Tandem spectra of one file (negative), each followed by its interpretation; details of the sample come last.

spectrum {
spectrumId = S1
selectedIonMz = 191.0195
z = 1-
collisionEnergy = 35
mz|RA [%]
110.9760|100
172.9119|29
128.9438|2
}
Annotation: Reads as inorganic or metal-containing ion. It comes off at 17.1 min.

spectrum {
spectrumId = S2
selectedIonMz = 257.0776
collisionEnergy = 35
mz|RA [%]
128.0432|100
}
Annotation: Tentative composition C10H13N2O6-. A better scan would help confirm this. It comes off at 17.1 min.

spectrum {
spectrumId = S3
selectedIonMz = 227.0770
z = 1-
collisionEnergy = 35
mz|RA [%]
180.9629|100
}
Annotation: Tentative composition C7H15O8-. A better scan would help confirm this. Some main peaks are unassigned, so the spectrum may be mixed. It comes off at 17.2 min.

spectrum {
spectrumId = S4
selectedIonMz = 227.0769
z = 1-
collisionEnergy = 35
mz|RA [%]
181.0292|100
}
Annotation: Tentative composition C7H15O8-. This ion alone may not settle the call. Some main peaks are unassigned, so the spectrum may be mixed. The spectrum may be mixed. It comes off at 17.3 min.

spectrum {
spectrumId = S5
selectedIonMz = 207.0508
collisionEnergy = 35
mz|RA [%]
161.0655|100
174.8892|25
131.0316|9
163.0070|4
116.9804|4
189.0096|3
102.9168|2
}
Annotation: Tentative composition C7H11O7-. A better scan would help confirm this. Some main peaks are unassigned, so the spectrum may be mixed. It comes off at 17.3 min.

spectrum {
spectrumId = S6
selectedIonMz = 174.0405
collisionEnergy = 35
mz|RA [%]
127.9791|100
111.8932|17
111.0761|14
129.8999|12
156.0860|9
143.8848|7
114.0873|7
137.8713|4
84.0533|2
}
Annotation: Tentative composition C6H8NO5-. Some main peaks are unassigned, so the spectrum may be mixed. It comes off at 17.6 min.

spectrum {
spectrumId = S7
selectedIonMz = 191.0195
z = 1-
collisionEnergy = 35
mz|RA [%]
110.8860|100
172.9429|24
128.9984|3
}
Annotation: Tentative composition C6H7O7-. A better scan would help confirm this. Some main peaks are unassigned, so the spectrum may be mixed. It comes off at 17.7 min.

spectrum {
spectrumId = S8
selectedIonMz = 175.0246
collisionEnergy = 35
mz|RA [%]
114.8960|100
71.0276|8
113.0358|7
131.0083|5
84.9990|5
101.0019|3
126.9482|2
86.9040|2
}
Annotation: Reads as inorganic or metal-containing ion. A better scan would help confirm this. The spectrum may be mixed. It comes off at 17.7 min.

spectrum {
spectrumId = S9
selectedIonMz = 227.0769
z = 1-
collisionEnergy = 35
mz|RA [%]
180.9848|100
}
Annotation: Tentative composition C7H15O8-. This ion alone may not settle the call. Some main peaks are unassigned, so the spectrum may be mixed. It comes off at 17.8 min.

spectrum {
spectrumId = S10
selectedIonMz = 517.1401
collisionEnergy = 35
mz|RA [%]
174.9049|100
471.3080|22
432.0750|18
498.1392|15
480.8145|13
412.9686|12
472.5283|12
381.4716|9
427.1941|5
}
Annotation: Tentative composition C18H29O17-. A better scan would help confirm this. Some main peaks are unassigned, so the spectrum may be mixed. It comes off at 17.9 min.

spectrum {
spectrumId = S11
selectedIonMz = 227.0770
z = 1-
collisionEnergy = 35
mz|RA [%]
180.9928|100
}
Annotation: Tentative composition C7H15O8-. This ion alone may not settle the call. Some main peaks are unassigned, so the spectrum may be mixed. It comes off at 17.9 min.

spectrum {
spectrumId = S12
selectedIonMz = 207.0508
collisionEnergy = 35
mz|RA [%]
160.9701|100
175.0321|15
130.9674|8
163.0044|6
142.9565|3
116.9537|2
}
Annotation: Tentative composition C7H11O7-. This ion alone may not settle the call. Some main peaks are unassigned, so the spectrum may be mixed. It comes off at 18.0 min.

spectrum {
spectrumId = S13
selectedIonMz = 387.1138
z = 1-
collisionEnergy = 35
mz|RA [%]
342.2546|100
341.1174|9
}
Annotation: Tentative composition C13H23O13-. A better scan would help confirm this. Some main peaks are unassigned, so the spectrum may be mixed. It comes off at 18.1 min.

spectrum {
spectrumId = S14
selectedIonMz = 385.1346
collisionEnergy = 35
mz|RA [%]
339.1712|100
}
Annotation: Tentative composition C14H25O12-. A better scan would help confirm this. Some main peaks are unassigned, so the spectrum may be mixed. It comes off at 18.1 min.

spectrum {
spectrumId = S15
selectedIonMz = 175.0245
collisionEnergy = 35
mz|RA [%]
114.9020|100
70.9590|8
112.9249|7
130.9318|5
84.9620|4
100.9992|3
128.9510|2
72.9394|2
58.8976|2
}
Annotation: The ion is C6H7O6-. A better scan would help confirm this. Some main peaks are unassigned, so the spectrum may be mixed. It comes off at 18.2 min.

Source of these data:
Listed for the study as a whole: Petroselinum crispum, blank sample
Instrument: LTQ-FT (Thermo Fisher Scientific)
This injection: organism: Petroselinum crispum; tissue: root; cultivar: Paramount; treatment: cultivation shelf grown, 34S labeled
Data set: LC-MS analysis of parsley
